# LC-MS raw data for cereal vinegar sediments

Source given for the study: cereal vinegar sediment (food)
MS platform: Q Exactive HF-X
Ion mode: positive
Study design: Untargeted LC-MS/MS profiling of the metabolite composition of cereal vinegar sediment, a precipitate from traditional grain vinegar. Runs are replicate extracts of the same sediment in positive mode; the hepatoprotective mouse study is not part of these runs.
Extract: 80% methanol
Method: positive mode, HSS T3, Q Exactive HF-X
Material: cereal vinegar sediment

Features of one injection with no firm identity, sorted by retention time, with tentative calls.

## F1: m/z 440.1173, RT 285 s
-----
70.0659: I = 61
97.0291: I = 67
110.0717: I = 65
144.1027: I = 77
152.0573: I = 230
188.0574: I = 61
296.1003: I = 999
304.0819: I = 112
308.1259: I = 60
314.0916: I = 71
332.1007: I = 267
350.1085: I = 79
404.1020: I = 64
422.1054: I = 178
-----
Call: By mass alone: 144.1027 C7H14NO2+, 110.0717 C5H8N3+, 97.0291 C5H5O2+, 70.0659 C4H8N+. Formula candidates: C18H19N5NaO7+ (86% of fragment height). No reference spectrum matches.

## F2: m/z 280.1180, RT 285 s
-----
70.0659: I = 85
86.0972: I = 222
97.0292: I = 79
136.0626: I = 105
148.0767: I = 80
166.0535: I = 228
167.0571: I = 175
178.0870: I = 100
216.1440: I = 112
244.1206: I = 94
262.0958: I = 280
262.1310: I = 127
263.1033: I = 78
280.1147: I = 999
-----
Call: Neutral losses: C5H8O4 to 148.0767. By mass alone: 167.0571 C6H7N4O2+, 136.0626 C5H6N5+, 97.0292 C5H5O2+, 86.0972 C5H12N+, 70.0659 C4H8N+. Formula: undetermined. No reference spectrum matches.

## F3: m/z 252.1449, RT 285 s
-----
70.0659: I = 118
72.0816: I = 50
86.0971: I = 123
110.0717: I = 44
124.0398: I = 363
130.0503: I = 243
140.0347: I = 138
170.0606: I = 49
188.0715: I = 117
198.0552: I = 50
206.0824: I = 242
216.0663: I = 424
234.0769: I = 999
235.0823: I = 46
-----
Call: Best ion formula, uncertain: C10H22NO6+. Another ion of the same compound would help confirm this.

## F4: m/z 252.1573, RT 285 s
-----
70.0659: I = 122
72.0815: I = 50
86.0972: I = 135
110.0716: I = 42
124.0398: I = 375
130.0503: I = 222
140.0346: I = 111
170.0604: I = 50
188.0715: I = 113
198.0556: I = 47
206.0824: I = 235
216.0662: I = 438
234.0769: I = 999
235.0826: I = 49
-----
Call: By mass alone: 130.0503 C5H8NO3+, 86.0972 C5H12N+, 72.0815 C4H10N+, 70.0659 C4H8N+. Formula: undetermined. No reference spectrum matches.

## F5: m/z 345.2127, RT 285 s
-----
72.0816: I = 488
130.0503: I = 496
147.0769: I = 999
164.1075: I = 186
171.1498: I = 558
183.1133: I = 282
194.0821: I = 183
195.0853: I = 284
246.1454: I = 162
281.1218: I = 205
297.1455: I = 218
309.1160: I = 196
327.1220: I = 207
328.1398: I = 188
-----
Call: Best ion formula, uncertain: C15H29N4O5+. Another ion of the same compound would help confirm this.

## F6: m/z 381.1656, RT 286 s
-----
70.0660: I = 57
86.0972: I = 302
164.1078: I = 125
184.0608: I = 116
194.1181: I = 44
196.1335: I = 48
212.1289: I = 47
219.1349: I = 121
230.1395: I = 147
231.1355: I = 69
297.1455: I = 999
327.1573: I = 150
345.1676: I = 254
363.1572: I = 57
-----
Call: Formula candidates: C18H25N2O7+ (88% of fragment height). If right, neutral C18H24N2O7, [M+H]+. Under C18H25N2O7+: peaks explained: 327.1573 C15H23N2O6+, 297.1455 C14H21N2O5+, 230.1395 C11H20NO4+, 86.0972 C5H12N+. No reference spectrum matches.

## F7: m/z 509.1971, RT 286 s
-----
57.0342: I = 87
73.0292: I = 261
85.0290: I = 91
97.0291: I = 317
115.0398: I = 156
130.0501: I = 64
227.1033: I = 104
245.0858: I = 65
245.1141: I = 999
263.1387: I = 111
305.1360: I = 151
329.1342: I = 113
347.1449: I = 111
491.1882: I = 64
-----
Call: Main product ions: 245.1141 C10H17N2O5+, 115.0398 C5H7O3+, 97.0291 C5H5O2+, 73.0292 C3H5O2+. Best ion formula, uncertain: C20H33N2O13+.

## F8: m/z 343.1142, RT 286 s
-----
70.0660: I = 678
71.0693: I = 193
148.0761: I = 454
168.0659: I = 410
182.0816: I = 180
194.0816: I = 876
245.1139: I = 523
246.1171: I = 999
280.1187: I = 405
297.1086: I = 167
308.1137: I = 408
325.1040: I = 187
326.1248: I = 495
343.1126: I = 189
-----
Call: Best ion formula, uncertain: C14H19N2O8+. Another ion of the same compound would help confirm this.

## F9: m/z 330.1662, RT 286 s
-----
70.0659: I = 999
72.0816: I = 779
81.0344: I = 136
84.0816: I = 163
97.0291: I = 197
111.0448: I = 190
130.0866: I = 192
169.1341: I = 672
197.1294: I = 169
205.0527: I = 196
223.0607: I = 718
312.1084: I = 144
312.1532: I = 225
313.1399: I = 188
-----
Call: By mass alone: 169.1341 C9H17N2O+, 130.0866 C6H12NO2+, 97.0291 C5H5O2+, 72.0816 C4H10N+, 70.0659 C4H8N+. Formula: undetermined. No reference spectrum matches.

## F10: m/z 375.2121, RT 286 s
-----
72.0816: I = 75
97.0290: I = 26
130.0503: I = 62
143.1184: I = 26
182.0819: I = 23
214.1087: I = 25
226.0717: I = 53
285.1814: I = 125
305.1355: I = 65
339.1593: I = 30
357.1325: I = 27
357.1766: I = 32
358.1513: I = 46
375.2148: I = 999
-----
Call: By mass alone: 143.1184 C7H15N2O+, 130.0503 C5H8NO3+, 97.0290 C5H5O2+, 72.0816 C4H10N+. Formula candidates: C17H31N2O7+ (63% of fragment height). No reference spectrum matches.

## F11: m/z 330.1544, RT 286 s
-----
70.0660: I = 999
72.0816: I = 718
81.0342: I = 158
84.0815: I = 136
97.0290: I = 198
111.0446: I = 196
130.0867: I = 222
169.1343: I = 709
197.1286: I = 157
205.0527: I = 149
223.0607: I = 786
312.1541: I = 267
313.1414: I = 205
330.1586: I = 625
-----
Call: By mass alone: 169.1343 C9H17N2O+, 130.0867 C6H12NO2+, 111.0446 C6H7O2+, 97.0290 C5H5O2+, 72.0816 C4H10N+. Formula: undetermined. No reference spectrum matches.

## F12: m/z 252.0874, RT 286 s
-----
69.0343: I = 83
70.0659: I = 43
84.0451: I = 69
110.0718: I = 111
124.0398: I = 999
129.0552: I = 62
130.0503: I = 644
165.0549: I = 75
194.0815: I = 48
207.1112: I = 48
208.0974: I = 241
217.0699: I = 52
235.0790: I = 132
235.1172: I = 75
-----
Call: Peaks explained: 130.0503 C5H8NO3+, 124.0398 C6H6NO2+. Best ion formula, uncertain: C12H14NO5+.

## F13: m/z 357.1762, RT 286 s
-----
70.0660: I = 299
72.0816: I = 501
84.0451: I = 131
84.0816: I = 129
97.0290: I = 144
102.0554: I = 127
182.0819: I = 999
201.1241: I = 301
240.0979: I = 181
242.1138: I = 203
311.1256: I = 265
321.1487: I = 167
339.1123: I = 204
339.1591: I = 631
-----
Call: By mass alone: 97.0290 C5H5O2+, 84.0816 C5H10N+, 84.0451 C4H6NO+, 72.0816 C4H10N+, 70.0660 C4H8N+. Formula: undetermined. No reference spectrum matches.

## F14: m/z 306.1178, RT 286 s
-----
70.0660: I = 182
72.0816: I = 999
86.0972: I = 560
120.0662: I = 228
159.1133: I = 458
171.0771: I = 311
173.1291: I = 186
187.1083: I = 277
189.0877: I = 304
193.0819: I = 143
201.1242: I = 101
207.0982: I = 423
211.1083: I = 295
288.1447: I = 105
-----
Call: Best ion formula, uncertain: C12H20NO8+. Another ion of the same compound would help confirm this. Much of the strong signal is not assigned to this ion.

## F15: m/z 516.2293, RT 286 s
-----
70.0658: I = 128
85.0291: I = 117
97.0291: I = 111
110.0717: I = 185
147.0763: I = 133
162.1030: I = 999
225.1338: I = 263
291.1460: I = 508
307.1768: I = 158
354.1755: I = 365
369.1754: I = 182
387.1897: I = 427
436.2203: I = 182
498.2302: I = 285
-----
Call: Neutral losses: C5H7NO3 to 387.1897. By mass alone: 162.1030 C9H12N3+, 110.0717 C5H8N3+, 97.0291 C5H5O2+, 85.0291 C4H5O2+, 70.0658 C4H8N+. Formula candidates: C21H34N5O10+ (83% of fragment height). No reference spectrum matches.
